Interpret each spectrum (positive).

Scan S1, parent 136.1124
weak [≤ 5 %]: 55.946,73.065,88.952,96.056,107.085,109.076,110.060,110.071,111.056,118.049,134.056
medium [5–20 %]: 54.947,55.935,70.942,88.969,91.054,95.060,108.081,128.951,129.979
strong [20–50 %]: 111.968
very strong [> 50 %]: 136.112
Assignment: Fragment formulas: 108.081 C7H10N+, 107.085 C8H11+, 91.054 C7H7+. Tentative composition C9H14N+. It comes off at 8.3 min.

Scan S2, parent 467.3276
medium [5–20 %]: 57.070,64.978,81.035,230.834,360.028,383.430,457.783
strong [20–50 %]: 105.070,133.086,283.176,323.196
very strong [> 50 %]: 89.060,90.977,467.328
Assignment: Fragment formulas: 105.070 C8H9+, 57.070 C4H9+. Tentative composition C29H43N2O3+. It comes off at 6.4 min.

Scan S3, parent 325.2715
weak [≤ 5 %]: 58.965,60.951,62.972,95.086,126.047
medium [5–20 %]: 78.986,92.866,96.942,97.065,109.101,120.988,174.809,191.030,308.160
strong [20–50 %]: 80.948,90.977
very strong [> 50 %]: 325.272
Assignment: By mass alone: 109.101 C8H13+, 97.065 C6H9O+, 95.086 C7H11+. It comes off at 6.8 min.

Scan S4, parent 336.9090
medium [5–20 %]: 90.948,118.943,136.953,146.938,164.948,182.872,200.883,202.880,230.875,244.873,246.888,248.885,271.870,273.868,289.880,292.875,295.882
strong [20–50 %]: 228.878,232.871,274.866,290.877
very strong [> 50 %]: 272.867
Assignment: Likely inorganic or metal-containing ion. It comes off at 8.4 min.

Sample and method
Species: Homo sapiens
MS platform: Q Exactive
Study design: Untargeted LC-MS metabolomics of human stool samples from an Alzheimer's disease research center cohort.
Sample: material: stool
Dataset: U19 Stanford ADRC Samples
Tags: metabolomics, stool samples
